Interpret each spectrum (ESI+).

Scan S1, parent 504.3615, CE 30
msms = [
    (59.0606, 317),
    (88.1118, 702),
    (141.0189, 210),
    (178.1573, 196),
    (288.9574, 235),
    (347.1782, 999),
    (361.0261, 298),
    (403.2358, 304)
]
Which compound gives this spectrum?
Small ions: 88.1118 C5H14N+, 59.0606 C2H7N2+. Retention 6.1 min.

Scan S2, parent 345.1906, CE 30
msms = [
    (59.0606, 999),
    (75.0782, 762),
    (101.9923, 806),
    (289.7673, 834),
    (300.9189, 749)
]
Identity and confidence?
Best ion formula, uncertain: C17H29O7+. Another ion of the same compound would help confirm this. Some main peaks are unassigned, so the spectrum may be mixed. The spectrum may be mixed. Retention 6.1 min.

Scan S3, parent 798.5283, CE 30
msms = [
    (86.0962, 29),
    (184.0731, 999, "C5H15NO4P+")
]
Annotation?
Likely formula C43H76NO10P ([M+H]+, ion C43H77NO10P+). Likely class: Glycerophospholipids. The spectrum may be mixed. Retention 6.1 min.
Structure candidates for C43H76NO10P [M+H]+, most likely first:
  0.15 CCCCCCCCCCCCCCC(=O)OCC(COP(=O)([O-])OCC[N+](C)(C)C)OC(=O)CCCC=CCC1C=CC(=O)C1C=CC(O)CCCCC
  0.07 CCCCCCCCCCCCCCC(=O)OC(COC(=O)CCCC=CCC1C=CC(=O)C1C=CC(O)CCCCC)COP(=O)([O-])OCC[N+](C)(C)C
  0.78 something else

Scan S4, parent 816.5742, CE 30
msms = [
    (86.0963, 39),
    (184.0734, 999, "C5H15NO4P+")
]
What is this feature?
Best ion formula, uncertain: C44H83NO10P+. Likely class: Glycerophospholipids. Retention 6.1 min.

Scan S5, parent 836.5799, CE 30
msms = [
    (184.0731, 999, "C5H15NO4P+"),
    (185.0766, 68),
    (186.0780, 24)
]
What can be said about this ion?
Best ion formula, uncertain: C47H83NO9P+. Retention 6.3 min.

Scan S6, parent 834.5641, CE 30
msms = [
    (184.0732, 999, "C5H15NO4P+"),
    (834.5636, 27, "C47H81NO9P+ precursor")
]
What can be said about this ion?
Best ion formula, uncertain: C47H81NO9P+. Retention 6.3 min.

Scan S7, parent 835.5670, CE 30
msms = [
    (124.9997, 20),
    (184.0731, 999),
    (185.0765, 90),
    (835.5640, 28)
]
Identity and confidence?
Best ion formula, uncertain: C47H81NO9P+. Retention 6.3 min.

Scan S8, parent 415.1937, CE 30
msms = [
    (59.0603, 346),
    (108.9084, 214),
    (119.0848, 999, "C9H11+"),
    (128.1167, 225),
    (209.0781, 244, "C9H14NaO4+"),
    (307.0826, 213)
]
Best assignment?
Best ion formula, uncertain: C18H32NaO9+. Another ion of the same compound would help confirm this. The spectrum may be mixed. Retention 6.3 min.

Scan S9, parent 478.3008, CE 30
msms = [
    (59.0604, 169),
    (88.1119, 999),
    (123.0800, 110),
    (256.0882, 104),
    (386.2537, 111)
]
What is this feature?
Small ions: 123.0800 C8H11O+, 88.1119 C5H14N+, 59.0604 C2H7N2+. The spectrum may be mixed. Retention 6.4 min.

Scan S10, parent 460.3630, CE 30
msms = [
    (59.0603, 43),
    (71.0857, 69, "C5H11+"),
    (83.0858, 34),
    (85.1010, 42, "C6H13+"),
    (88.1118, 59),
    (95.0854, 66, "C7H11+"),
    (97.1010, 53, "C7H13+"),
    (109.1008, 58, "C8H13+"),
    (119.0850, 81, "C9H11+"),
    (130.8475, 32),
    (135.0807, 35),
    (153.0908, 34),
    (159.0650, 999, "C7H11O4+"),
    (267.2667, 69),
    (306.7849, 37),
    (348.3130, 32),
    (364.8827, 36),
    (383.3157, 593, "C23H43O4+ loss of C2H7NO2"),
    (423.7856, 35),
    (428.1272, 35)
]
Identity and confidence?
Best ion formula, uncertain: C25H50NO6+. Retention 6.4 min.

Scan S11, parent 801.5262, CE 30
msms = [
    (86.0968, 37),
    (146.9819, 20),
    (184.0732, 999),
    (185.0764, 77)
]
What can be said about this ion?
Probably PC 38:9, C46H74NO8P, as [M+H]+. The selected precursor is its M+1 isotope peak. Retention 6.4 min.

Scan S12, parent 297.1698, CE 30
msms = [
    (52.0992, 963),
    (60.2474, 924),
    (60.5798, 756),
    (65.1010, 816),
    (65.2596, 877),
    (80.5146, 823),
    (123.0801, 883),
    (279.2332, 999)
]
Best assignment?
Best ion formula, uncertain: C16H25O5+. Another ion of the same compound would help confirm this. Some main peaks are unassigned, so the spectrum may be mixed. The spectrum may be mixed. Retention 6.5 min.

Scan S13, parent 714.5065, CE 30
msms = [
    (82.6838, 49),
    (140.2784, 62),
    (184.0733, 999, "C5H15NO4P+"),
    (205.6825, 49),
    (328.5411, 55),
    (573.4871, 116, "C37H65O4+ loss of C2H8NO4P")
]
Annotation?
Composition C39H73NO8P+; not identified further. Likely class: Glycerophospholipids. This scan alone may not settle the call. Retention 6.6 min.

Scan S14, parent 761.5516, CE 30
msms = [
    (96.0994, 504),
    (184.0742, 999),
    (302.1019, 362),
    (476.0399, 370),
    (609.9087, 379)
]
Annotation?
Best ion formula, uncertain: C41H79NO9P+. The selected precursor is its M+1 isotope peak. Retention 6.6 min.

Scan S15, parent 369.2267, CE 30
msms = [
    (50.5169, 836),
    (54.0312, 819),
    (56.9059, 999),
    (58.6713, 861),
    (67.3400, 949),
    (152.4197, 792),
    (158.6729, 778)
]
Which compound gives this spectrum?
Best ion formula, uncertain: C20H33O6+. Another ion of the same compound would help confirm this. Some main peaks are unassigned, so the spectrum may be mixed. Retention 6.6 min.

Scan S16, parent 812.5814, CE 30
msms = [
    (184.0729, 999, "C5H15NO4P+"),
    (304.3191, 48),
    (602.7435, 41),
    (692.4092, 45)
]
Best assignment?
Best ion formula, uncertain: C45H83NO9P+. Retention 6.6 min.

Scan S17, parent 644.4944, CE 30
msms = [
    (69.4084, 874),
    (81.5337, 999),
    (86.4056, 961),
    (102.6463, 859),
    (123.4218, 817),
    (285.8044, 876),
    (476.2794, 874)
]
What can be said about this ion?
Best ion formula, uncertain: C32H70NO11+. This scan alone may not settle the call. Some main peaks are unassigned, so the spectrum may be mixed. Retention 6.6 min.

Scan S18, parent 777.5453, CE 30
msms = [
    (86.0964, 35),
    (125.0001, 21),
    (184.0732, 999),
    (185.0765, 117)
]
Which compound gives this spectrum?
Tentatively the lipid PS 35:1 (C41H78NO10P, [M+H]+). The selected precursor is its M+1 isotope peak. Retention 6.6 min.

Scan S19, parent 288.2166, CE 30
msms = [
    (56.1679, 249),
    (88.0759, 262, "C4H10NO+"),
    (95.9619, 219),
    (106.0864, 999, "C4H12NO2+ loss of C11H18O2"),
    (121.8173, 273),
    (195.6178, 262)
]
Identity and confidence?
Composition C15H30NO4+; not identified further. Retention 6.6 min.

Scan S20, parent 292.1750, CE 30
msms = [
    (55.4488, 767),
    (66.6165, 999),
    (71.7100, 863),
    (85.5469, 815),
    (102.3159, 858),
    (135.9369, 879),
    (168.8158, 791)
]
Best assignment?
Best ion formula, uncertain: C13H26NO6+. Another ion of the same compound would help confirm this. Some main peaks are unassigned, so the spectrum may be mixed. Retention 6.7 min.

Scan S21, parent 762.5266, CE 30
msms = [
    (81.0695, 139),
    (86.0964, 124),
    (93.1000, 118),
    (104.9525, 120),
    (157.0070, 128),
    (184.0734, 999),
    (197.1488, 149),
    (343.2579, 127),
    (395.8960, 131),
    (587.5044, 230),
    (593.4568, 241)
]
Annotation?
Small ions: 86.0964 C5H12N+, 81.0695 C6H9+. The spectrum may be mixed. Retention 6.7 min.

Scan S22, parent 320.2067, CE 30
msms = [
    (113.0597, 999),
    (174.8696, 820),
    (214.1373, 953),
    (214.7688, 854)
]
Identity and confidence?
Best ion formula, uncertain: C15H30NO6+. This scan alone may not settle the call. Some main peaks are unassigned, so the spectrum may be mixed. Retention 6.7 min.

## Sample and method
Organism or sample type: Caenorhabditis elegans
Acquired on: Thermo Orbitrap ID-X Tribrid
Sample: genotype: wild type; medium: NGM plates with OP50, 51 mM NaCl; method: positive mode lipidomics, C18; time: day 1 adult; material: whole worms (day 1 adults); chromatography: Reversed phase; Thermo Accucore Vanquish C18+ UHPLC (100 x 2.1mm, 1.5um)
Project: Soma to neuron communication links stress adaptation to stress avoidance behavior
